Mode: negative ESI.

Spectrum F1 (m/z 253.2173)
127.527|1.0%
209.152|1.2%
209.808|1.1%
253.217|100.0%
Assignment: Composition C16H29O2-; not identified further. A better scan would help confirm this. Elutes at 744 s. CE 40.

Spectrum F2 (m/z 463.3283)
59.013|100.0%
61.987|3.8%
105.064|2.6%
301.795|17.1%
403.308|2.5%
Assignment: Best ion formula, uncertain: C24H47O8-. A better scan would help confirm this. Elutes at 732 s. CE 40.

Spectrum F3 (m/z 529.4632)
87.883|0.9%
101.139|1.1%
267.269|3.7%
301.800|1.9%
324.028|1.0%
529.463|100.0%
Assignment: Best ion formula, uncertain: C35H61O3-. Elutes at 734 s. CE 40.

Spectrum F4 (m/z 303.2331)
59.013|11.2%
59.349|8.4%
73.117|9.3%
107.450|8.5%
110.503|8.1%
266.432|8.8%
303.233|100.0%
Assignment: Composition C20H31O2-; not identified further. A better scan would help confirm this. Elutes at 744 s. CE 40.

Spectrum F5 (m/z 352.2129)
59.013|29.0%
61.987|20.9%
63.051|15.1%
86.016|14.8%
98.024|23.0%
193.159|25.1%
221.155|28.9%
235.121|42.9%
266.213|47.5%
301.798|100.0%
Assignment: Best ion formula, uncertain: C19H30NO5-. A better scan would help confirm this. Elutes at 735 s. CE 40.

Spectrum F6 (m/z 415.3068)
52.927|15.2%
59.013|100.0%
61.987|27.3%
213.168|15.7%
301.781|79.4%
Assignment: Best ion formula, uncertain: C23H43O6-. A better scan would help confirm this. Much of the strong signal is not assigned to this ion. Elutes at 733 s. CE 40.

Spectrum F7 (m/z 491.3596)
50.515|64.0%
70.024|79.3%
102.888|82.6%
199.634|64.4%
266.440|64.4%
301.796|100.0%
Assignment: Best ion formula, uncertain: C26H51O8-. A better scan would help confirm this. Much of the strong signal is not assigned to this ion. Elutes at 732 s. CE 40.

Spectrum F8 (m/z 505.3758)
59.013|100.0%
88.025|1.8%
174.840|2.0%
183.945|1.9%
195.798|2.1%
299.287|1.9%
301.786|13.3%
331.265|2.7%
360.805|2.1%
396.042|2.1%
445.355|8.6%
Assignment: Ranked ion formulas (unconfirmed): C28H49N4O4- 0.33. Elutes at 734 s. CE 40.

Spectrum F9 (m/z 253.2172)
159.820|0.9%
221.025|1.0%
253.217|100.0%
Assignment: Best ion formula, uncertain: C16H29O2-. A better scan would help confirm this. Elutes at 735 s. CE 40.

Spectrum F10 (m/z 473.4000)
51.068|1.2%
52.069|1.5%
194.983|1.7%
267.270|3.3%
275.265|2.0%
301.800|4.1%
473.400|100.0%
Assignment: Best ion formula, uncertain: C31H53O3-. Elutes at 731 s. CE 40.

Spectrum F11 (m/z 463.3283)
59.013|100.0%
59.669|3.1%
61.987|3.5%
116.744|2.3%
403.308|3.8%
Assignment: Best ion formula, uncertain: C24H47O8-. A better scan would help confirm this. Elutes at 736 s. CE 40.

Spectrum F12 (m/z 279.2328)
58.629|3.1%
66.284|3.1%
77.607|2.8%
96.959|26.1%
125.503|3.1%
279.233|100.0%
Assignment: Composition C18H31O2-; not identified further. A better scan would help confirm this. Elutes at 732 s. CE 40.

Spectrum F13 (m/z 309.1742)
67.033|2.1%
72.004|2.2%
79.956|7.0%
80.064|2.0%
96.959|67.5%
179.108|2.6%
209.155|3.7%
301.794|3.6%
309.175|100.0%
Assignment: Composition C14H29O5S-; not identified further. A better scan would help confirm this. Elutes at 752 s. CE 40.

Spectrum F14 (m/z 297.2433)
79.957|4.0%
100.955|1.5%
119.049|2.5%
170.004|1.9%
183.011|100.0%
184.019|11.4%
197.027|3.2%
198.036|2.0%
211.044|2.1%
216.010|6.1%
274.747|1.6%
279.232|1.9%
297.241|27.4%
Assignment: Likely formula C18H34O3 ([M-H]-, ion C18H33O3-). The spectrum may be mixed. Elutes at 749 s. CE 40.

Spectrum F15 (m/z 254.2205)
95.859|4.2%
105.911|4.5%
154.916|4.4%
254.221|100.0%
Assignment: Composition C16H29O2-; not identified further. What was isolated is the M+1 isotope of that ion. Elutes at 746 s. CE 40.

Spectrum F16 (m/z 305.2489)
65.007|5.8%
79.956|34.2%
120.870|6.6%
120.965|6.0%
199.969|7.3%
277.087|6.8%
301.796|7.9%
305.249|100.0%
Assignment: Best ion formula, uncertain: C20H33O2-. Elutes at 749 s. CE 40.

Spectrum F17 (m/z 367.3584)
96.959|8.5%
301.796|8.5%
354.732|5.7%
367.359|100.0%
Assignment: Best ion formula, uncertain: C24H47O2-. The spectrum may be mixed. Elutes at 750 s. CE 40.

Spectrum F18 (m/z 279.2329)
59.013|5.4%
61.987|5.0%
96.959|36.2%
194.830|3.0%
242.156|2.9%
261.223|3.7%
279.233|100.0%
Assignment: Composition C18H31O2-; not identified further. Elutes at 751 s. CE 40.

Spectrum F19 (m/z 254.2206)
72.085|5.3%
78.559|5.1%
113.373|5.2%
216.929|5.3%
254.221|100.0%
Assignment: Best ion formula, uncertain: C16H29O2-. What was isolated is the M+1 isotope of that ion. Elutes at 738 s. CE 40.

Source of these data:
MS platform: Thermo Q Exactive HF hybrid Orbitrap
Study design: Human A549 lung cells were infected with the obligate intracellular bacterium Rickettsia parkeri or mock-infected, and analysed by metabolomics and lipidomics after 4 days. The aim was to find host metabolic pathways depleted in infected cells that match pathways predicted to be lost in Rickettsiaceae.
Run type: blank
Dataset: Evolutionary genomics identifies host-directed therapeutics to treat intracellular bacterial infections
